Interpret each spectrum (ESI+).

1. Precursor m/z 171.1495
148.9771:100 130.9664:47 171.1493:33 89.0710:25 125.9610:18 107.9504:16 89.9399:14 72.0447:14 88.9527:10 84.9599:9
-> Fragments: 89.0710 C3H9N2O+, 72.0447 C3H6NO+. Ion formula probably C9H19N2O+. Much of the strong signal is not assigned to this ion. It comes off at 0.1 min.

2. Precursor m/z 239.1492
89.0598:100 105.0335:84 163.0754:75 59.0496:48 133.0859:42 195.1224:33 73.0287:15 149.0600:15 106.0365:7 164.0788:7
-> Tentatively pentaethylene glycol, OCCOCCOCCOCCOCCO or a related isomer (C10H22O6, [M+H]+). Likely class: Organooxygen compounds. It comes off at 0.1 min.
Chance of each structure for C10H22O6 [M+H]+: pentaethylene glycol, OCCOCCOCCOCCOCCO (27%); other (73%)

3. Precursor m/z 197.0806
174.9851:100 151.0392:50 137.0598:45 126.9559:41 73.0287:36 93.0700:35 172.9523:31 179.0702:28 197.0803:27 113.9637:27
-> Mass differences fit H2O to 179.0702, C2H6O to 151.0392, C2H4O2 to 137.0598. Fragment formulas: 179.0702 C10H11O3+, 151.0392 C8H7O3+, 137.0598 C8H9O2+, 93.0700 C7H9+, 73.0287 C3H5O2+. Likely formula C10H12O4 ([M+H]+, ion C10H13O4+). It comes off at 0.1 min.

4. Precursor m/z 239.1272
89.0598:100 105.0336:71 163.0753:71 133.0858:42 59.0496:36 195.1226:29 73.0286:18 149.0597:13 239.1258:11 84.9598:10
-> Likely formula C13H18O4 ([M+H]+, ion C13H19O4+). Likely class: Benzene and substituted derivatives. A better scan would help confirm this. It comes off at 0.1 min.

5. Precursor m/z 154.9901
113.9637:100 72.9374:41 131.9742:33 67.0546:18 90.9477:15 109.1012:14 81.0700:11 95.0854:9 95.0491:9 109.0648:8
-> Probably not a sample metabolite as such: iron adduct ion, FeC4H7N2O+. It comes off at 0.1 min.

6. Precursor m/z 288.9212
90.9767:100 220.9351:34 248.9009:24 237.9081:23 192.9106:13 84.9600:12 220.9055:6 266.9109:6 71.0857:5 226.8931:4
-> Reads as inorganic or metal-containing ion. It comes off at 0.1 min.

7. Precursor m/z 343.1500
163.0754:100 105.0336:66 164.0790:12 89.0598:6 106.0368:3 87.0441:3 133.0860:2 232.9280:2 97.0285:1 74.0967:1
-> Formula candidates: C15H23N2O7+, score 0.77. If right, neutral C15H22N2O7, [M+H]+. If C15H23N2O7+: fragments: 163.0754 C10H11O2+, 105.0336 C7H5O+, 89.0598 C4H9O2+. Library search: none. It comes off at 0.1 min.

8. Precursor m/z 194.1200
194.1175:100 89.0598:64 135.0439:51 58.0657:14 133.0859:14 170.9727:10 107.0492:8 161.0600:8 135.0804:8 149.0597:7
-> Assigned ions: 135.0439 C8H7O2+, 58.0657 C3H8N+. Likely formula C11H15NO2 ([M+H]+, ion C11H16NO2+). It comes off at 0.2 min.

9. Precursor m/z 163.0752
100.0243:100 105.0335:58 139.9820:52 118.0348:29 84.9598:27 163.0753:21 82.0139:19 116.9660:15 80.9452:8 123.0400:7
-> Ion formula probably C10H11O2+. Much of the strong signal is not assigned to this ion. It comes off at 0.2 min.

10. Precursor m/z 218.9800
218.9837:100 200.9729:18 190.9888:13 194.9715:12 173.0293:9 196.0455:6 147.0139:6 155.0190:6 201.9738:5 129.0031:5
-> Reads as inorganic or metal-containing ion. A better scan would help confirm this. It comes off at 0.2 min.

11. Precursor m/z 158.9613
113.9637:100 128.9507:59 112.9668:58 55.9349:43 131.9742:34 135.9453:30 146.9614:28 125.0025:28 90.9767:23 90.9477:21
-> Reads as inorganic or metal-containing ion. It comes off at 0.2 min.

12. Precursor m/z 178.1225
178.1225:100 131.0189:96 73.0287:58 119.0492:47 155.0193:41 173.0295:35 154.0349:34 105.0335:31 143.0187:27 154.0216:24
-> Mass differences fit C3H9N to 119.0492. Ion formula probably C11H16NO+. Much of the strong signal is not assigned to this ion. It comes off at 0.3 min.

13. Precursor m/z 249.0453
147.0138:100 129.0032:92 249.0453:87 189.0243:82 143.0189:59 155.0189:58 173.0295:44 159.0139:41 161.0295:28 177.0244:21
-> Mass differences fit C2H4O2 to 189.0243. No formula scored well. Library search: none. It comes off at 0.3 min.

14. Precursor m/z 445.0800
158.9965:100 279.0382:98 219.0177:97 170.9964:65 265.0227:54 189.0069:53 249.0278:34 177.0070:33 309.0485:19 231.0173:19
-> No formula scored well. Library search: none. It comes off at 0.3 min.

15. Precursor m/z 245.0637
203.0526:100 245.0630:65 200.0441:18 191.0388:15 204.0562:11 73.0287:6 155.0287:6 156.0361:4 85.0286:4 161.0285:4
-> Mass differences fit C2H2O to 203.0526. Likely formula C8H14O7 ([M+Na]+, ion C8H14NaO7+). A better scan would help confirm this. It comes off at 0.3 min.

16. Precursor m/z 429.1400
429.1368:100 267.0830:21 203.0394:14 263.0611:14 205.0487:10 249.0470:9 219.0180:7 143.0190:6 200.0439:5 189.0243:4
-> No formula scored well. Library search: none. It comes off at 0.3 min.

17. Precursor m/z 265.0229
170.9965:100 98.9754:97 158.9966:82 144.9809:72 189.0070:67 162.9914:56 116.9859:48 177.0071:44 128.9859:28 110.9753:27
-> Probably not a sample metabolite as such: calcium adduct ion, CaC7H13O8+. It comes off at 0.3 min.

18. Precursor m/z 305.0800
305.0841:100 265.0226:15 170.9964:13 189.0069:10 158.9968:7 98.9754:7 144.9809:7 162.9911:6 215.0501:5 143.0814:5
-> By mass alone: 143.0814 C6H11N2O2+. No formula scored well. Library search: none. It comes off at 0.3 min.

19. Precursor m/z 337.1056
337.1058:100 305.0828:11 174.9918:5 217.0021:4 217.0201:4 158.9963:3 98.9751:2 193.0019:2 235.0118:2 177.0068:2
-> Ion formula probably C18H18NaO5+. A better scan would help confirm this. It comes off at 0.3 min.

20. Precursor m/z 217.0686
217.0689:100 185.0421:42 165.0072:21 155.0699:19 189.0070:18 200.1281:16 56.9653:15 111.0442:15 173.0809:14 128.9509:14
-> Mass differences fit CH4O to 185.0421. Ion formula C7H14NaO6+; adduct and structure open. A better scan would help confirm this. It comes off at 0.3 min.

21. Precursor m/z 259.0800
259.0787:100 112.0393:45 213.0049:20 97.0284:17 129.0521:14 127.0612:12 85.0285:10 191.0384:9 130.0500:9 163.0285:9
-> Mass differences fit C6H10O5 to 97.0284. By mass alone: 130.0500 C5H8NO3+, 112.0393 C5H6NO2+, 97.0284 C5H5O2+, 85.0285 C4H5O2+. No formula scored well. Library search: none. It comes off at 0.4 min.

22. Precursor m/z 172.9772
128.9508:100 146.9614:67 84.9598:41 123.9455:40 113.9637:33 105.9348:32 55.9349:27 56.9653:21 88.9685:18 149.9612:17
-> Probably not a sample metabolite as such: iron adduct ion, FeC4H7NO3+. It comes off at 0.4 min.

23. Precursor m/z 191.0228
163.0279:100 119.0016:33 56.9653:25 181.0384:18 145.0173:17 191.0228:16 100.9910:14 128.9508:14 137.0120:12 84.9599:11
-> Probably not a sample metabolite as such: calcium adduct ion, CaC5H11O5+. It comes off at 0.4 min.

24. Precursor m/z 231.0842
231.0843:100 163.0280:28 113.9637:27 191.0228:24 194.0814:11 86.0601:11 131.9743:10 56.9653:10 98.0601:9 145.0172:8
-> Ion formula probably C8H16NaO6+. A better scan would help confirm this. It comes off at 0.4 min.

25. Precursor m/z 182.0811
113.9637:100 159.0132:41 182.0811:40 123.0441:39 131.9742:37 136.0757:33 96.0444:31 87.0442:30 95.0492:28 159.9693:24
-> Mass differences fit CH2O2 to 136.0757. Main product ions: 136.0757 C8H10NO+, 123.0441 C7H7O2+, 96.0444 C5H6NO+. Ion formula probably C9H12NO3+. Much of the strong signal is not assigned to this ion. It comes off at 0.4 min.

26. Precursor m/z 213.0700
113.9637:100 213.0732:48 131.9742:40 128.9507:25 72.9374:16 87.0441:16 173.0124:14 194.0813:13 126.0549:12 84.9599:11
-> By mass alone: 126.0549 C6H8NO2+, 87.0441 C4H7O2+. No formula scored well. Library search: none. It comes off at 0.4 min.

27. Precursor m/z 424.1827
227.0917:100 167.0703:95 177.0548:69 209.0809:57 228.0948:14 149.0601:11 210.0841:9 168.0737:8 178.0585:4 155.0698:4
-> Main product ions: 227.0917 C11H15O5+, 209.0809 C11H13O4+, 177.0548 C10H9O3+, 167.0703 C9H11O3+. Tentatively COc1cc(C(O)C(CO)OC2OC(CO)C(O)C(O)C2O)cc(OC)c1O or a related isomer (C17H26O11, [M+NH4]+). It comes off at 0.4 min.
Chance of each structure for C17H26O11 [M+NH4]+: COc1cc(C(O)C(O)CO)cc(OC)c1OC1OC(CO)C(O)C(O)C1O (15%); COc1cc(C(O)C(CO)OC2OC(CO)C(O)C(O)C2O)cc(OC)c1O (13%); COc1cc(C(OC2OC(CO)C(O)C(O)C2O)C(O)CO)cc(OC)c1O (12%); COc1cc(C(O)C(O)COC2OC(CO)C(O)C(O)C2O)cc(OC)c1O (3%); other (57%)

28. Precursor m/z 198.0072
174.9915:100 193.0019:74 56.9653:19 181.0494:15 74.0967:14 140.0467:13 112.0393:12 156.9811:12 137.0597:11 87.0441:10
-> Reads as metal adduct ion. It comes off at 0.4 min.

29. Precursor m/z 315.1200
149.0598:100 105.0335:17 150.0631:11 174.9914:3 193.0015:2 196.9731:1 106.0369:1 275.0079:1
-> No formula scored well. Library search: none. It comes off at 0.4 min.

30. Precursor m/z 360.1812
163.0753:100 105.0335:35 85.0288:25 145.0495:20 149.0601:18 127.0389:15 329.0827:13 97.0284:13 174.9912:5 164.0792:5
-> Tentatively Di(propylene glycol) dibenzoate, CC(COCC(C)OC(=O)c1ccccc1)OC(=O)c1ccccc1 or a related isomer (C20H22O5, [M+NH4]+). Likely class: Benzene and substituted derivatives. A better scan would help confirm this. It comes off at 0.4 min.
Chance of each structure for C20H22O5 [M+NH4]+: Di(propylene glycol) dibenzoate, CC(COCC(C)OC(=O)c1ccccc1)OC(=O)c1ccccc1 (26%); 2-(2-benzoyloxypropoxy)propyl benzoate, CC(COC(=O)c1ccccc1)OCC(C)OC(=O)c1ccccc1 (13%); 2-(1-benzoyloxypropan-2-yloxy)propyl benzoate, CC(COC(=O)c1ccccc1)OC(C)COC(=O)c1ccccc1 (7%); 3-(3-benzoyloxypropoxy)propyl benzoate, O=C(OCCCOCCCOC(=O)c1ccccc1)c1ccccc1 (4%); other (50%)

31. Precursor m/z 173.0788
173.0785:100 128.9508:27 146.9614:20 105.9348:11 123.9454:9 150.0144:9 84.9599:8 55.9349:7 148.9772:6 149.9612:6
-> Ion formula probably C6H14NaO4+. A better scan would help confirm this. It comes off at 0.4 min.

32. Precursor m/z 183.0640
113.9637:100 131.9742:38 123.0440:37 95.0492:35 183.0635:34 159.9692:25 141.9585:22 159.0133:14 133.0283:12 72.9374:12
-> Mass differences fit C2H4O2 to 123.0440. By mass alone: 123.0440 C7H7O2+, 95.0492 C6H7O+. No formula scored well. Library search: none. It comes off at 0.4 min.

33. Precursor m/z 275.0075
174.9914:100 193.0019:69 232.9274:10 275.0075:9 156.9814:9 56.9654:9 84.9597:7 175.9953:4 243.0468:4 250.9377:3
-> Reads as metal adduct ion. It comes off at 0.4 min.

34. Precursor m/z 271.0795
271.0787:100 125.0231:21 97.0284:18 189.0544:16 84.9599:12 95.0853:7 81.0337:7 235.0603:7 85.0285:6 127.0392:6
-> By mass alone: 125.0231 C6H5O3+, 97.0284 C5H5O2+, 95.0853 C7H11+, 85.0285 C4H5O2+, 81.0337 C5H5O+. No formula scored well. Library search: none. It comes off at 0.4 min.

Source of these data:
Organism: Homo sapiens
Instrument: Q Exactive
Material: arm skin swab
Method: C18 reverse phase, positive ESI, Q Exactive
Extract: ethanol-water (9:1)
Time: day 3
Keywords: SEED, untargeted metabolomics, fecal
